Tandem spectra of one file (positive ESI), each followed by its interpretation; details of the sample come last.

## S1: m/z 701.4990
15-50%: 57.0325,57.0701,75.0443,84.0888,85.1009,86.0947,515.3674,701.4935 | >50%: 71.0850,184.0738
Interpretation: By mass alone: 85.1009 C6H13+, 75.0443 C3H7O2+, 71.0850 C5H11+, 57.0701 C4H9+, 57.0325 C3H5O+. RT 9.7 min.

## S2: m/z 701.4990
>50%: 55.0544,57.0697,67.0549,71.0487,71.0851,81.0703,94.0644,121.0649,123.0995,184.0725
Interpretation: By mass alone: 121.0649 C8H9O+, 94.0644 C6H8N+, 81.0703 C6H9+, 71.0851 C5H11+, 57.0697 C4H9+, 55.0544 C4H7+. RT 9.7 min.

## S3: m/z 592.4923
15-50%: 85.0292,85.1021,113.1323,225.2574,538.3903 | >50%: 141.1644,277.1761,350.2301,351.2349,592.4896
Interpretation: By mass alone: 113.1323 C8H17+. RT 9.7 min.

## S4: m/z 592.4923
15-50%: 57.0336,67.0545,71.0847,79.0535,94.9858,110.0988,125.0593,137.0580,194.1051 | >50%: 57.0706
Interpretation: By mass alone: 125.0593 C7H9O2+, 79.0535 C6H7+, 71.0847 C5H11+, 67.0545 C5H7+, 57.0336 C3H5O+. RT 9.7 min.

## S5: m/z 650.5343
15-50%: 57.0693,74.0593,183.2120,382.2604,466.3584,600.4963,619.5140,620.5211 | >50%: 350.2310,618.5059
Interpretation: Tentative composition C39H72NO6+. Estimated probability 0.63. RT 9.7 min.
Peak formulas, by exact mass: 620.5211: C38H70NO5+ (CH2O lost) | 619.5140: C38H69NO5+• | 618.5059: C38H68NO5+ (CH4O lost) | 600.4963: C38H66NO4+ (CH6O2 lost) | 350.2310: C20H32NO4+ | 74.0593: C3H8NO+ | 57.0693: C4H9+

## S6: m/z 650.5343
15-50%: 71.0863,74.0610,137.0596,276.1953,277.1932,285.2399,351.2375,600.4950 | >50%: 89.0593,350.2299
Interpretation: Tentative composition C39H72NO6+. Estimated probability 0.60. RT 9.7 min.
Peak formulas, by exact mass: 600.4950: C38H66NO4+ (CH6O2 lost) | 351.2375: C20H33NO4+• | 350.2299: C20H32NO4+ | 285.2399: C17H33O3+ | 277.1932: C21H25+ | 276.1953: C17H26NO2+ | 137.0596: C8H9O2+

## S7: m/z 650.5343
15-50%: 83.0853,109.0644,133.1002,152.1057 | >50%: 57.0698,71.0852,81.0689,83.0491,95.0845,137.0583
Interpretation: By mass alone: 133.1002 C10H13+, 109.0644 C7H9O+, 95.0845 C7H11+, 83.0853 C6H11+, 83.0491 C5H7O+, 81.0689 C6H9+, 71.0852 C5H11+, 57.0698 C4H9+. RT 9.7 min.

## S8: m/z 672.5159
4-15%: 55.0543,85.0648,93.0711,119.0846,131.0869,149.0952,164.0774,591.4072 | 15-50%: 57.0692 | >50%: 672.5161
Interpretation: By mass alone: 119.0846 C9H11+, 85.0648 C5H9O+, 57.0692 C4H9+, 55.0543 C4H7+. RT 9.7 min.

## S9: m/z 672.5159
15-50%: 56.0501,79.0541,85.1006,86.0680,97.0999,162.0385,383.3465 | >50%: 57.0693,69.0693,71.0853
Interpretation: By mass alone: 97.0999 C7H13+, 85.1006 C6H13+, 79.0541 C6H7+, 71.0853 C5H11+, 69.0693 C5H9+, 57.0693 C4H9+. RT 9.7 min.

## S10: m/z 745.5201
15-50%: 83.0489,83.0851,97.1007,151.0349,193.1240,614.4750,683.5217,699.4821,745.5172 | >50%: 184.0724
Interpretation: By mass alone: 97.1007 C7H13+, 83.0851 C6H11+, 83.0489 C5H7O+. RT 9.7 min.

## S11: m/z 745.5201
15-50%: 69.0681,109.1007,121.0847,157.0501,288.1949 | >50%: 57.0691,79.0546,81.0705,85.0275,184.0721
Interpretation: By mass alone: 121.0847 C5H13O3+, 109.1007 C8H13+, 85.0275 C4H5O2+, 79.0546 C6H7+, 57.0691 C4H9+. RT 9.7 min.

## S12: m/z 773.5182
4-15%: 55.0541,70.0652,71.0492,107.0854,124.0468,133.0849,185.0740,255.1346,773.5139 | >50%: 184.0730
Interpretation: By mass alone: 107.0854 C8H11+, 71.0492 C4H7O+, 70.0652 C4H8N+, 55.0541 C4H7+. RT 9.7 min.

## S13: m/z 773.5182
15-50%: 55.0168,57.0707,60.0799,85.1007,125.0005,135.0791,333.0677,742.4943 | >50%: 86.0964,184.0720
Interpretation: By mass alone: 86.0964 C5H12N+, 85.1007 C6H13+, 60.0799 C3H10N+, 55.0168 C3H3O+. RT 9.7 min.

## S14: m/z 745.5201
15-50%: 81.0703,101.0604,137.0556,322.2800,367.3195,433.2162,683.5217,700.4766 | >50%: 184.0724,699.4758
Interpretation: Precursor loses C2H6O to 699.4758. By mass alone: 81.0703 C6H9+. RT 9.7 min.

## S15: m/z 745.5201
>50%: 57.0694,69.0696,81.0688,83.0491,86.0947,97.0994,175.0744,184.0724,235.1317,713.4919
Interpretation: Precursor loses CH4O to 713.4919. By mass alone: 83.0491 C5H7O+, 81.0688 C6H9+, 69.0696 C5H9+, 57.0694 C4H9+. RT 9.7 min.

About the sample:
Source: Tunicata
MS platform: 6545 Q-TOF LC/MS
Preparation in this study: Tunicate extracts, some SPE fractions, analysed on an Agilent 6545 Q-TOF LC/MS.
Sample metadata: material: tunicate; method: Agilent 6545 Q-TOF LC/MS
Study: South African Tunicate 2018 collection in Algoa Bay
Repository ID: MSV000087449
